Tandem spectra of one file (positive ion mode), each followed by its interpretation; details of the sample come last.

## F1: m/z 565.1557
strong (>30%): 565.1567 [C26H29O14+ (precursor)] 433.1129 [C21H21O10+] 313.0703 [C17H13O6+]
medium (5-30%): 284.0645 283.0603 [C16H11O5+] 434.1086 295.0593 [C17H11O5+] 397.0897 [C21H17O8+] 435.1251 [C21H23O10+] 415.1075 [C14H23O14+] 337.0749 [C12H17O11+] 343.0804 [C18H15O7+]
weak (<5%): 297.0784 314.0744 415.1547 454.2263 256.0732 445.1313 [C19H25O12+] 255.0697 [C8H15O9+] 121.0313 307.6762 518.3334 320.1288 367.0788 [C20H15O7+] 416.1044 89.0414 197.0519 480.0133
-> Tentatively O=c1cc(-c2ccc(O)cc2)oc2c(C3OC(CO)C(O)C(O)C3OC3OC(CO)C(O)C3O)c(O)cc(O)c12 or a related isomer (C26H28O14, [M+H]+). (p = 0.52). Observed at 2.5 min.
Ranked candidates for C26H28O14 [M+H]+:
- Isovitexin 2''-O-arabinoside, O=c1cc(-c2ccc(O)cc2)oc2cc(O)c(C3OC(CO)C(O)C(O)C3OC3OCC(O)C(O)C3O)c(O)c12: 0.10
- O=c1cc(-c2ccc(O)cc2)oc2c(C3OC(CO)C(O)C(O)C3OC3OCC(O)C(O)C3O)c(O)cc(O)c12: 0.06
- O=c1cc(-c2ccc(O)cc2)oc2c(C3OC(CO)C(O)C(O)C3OC3OC(CO)C(O)C3O)c(O)cc(O)c12: 0.04
- other: 0.80

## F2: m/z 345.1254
strong (>30%): 345.1257 [C16H22N2NaO3S+ (precursor)] 178.0320 [C9H8NOS+]
medium (5-30%): 150.0383 179.0352 209.0777 185.1550 314.0799 [C15H17NNaO3S+ loss of CH5N] 327.1198 86.0981 281.0128 180.0277 213.1584 251.0868 [C15H16NaS+ loss of CH6N2O3] 252.8989
weak (<5%): 120.0428 286.1110 283.0286 176.0922 178.0775 163.0698 173.0924 210.0814 185.1265 335.8336 221.9338 261.9404 109.0101 192.0664
-> Ion formula probably C16H22N2NaO3S+. Another ion of the same compound would help confirm this. (p = 0.55). Observed at 2.6 min.

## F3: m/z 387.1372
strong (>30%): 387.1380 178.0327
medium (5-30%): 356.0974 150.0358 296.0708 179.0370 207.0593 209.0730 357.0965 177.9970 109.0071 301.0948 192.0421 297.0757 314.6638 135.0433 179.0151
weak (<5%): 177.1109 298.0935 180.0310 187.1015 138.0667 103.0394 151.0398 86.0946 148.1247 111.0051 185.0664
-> The ion is C20H23N2O4S+. Observed at 2.7 min.

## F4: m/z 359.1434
strong (>30%): 178.0324 [C9H8NOS+] 359.1417 [C19H23N2O3S+ (precursor)]
medium (5-30%): 209.0705 [C13H9N2O+] 150.0358 [C8H8NS+] 234.1130 [C13H16NO3+] 328.1025 179.0342 210.0771 275.1377 [C15H19N2O3+ loss of C4H4S] 326.0404 119.0738 284.0695 152.0106 86.0589 [C4H8NO+] 109.0098 [C6H5S+] 130.0511 350.6755 160.1354 209.0450 272.1409 323.8612
weak (<5%): 86.0929 99.0783 121.0633 [C8H9O+] 173.1214 246.9727 342.1390 163.0702
-> Ion formula probably C19H23N2O3S+. (p = 0.59). Observed at 2.8 min.
Ranked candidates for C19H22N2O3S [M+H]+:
- CNCCN1C(=O)C(O)C(c2ccc(OC)cc2)Sc2ccccc21: 0.40
- Deacetyl-O-demethyldiltiazem, CN(C)CCN1C(=O)C(O)C(c2ccc(O)cc2)Sc2ccccc21: 0.04
- other: 0.56

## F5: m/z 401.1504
strong (>30%): 178.0309 [C9H8NOS+] 401.1508 [C21H25N2O4S+ (precursor)] 370.1110 [C20H20NO4S+ loss of CH5N]
medium (5-30%): 209.0711 310.0963 [C14H18N2O4S+•] 207.0593 179.0348 150.0355 191.0383
weak (<5%): 256.8069 161.0626 [C7H13O2S+] 326.2323 137.0230 211.9510 371.1255 117.0546 399.3217 276.1321 384.1459 396.7399 279.0507 341.1277
-> Tentatively N-Desmethyl Diltiazem, CNCCN1C(=O)C(OC(C)=O)C(c2ccc(OC)cc2)Sc2ccccc21 (C21H24N2O4S, [M+H]+). Likely class: Benzothiazepines. (p = 0.54). Observed at 2.9 min.
Ranked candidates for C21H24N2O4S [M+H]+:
- N-Desmethyl Diltiazem, CNCCN1C(=O)C(OC(C)=O)C(c2ccc(OC)cc2)Sc2ccccc21: 0.54
- CC(=O)OC1C(=O)N(CCN(C)C)c2ccccc2SC1c1ccc(O)cc1: 0.07
- other: 0.39

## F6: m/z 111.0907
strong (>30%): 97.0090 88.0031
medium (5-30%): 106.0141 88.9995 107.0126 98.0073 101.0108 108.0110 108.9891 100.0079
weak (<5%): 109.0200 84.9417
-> Ion formula probably C6H11N2+. This scan alone may not settle the call. Some main peaks are unassigned, so the spectrum may be mixed. Observed at 10.0 min.

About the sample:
Species: Homo sapiens
Mass spectrometer: maXis
Extract: methanol-water (1:1)
Clinical group: healthy
Method: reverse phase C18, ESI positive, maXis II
Material: feces
Data set: twin study
Tags: fecal, NAFLD, twins
MassIVE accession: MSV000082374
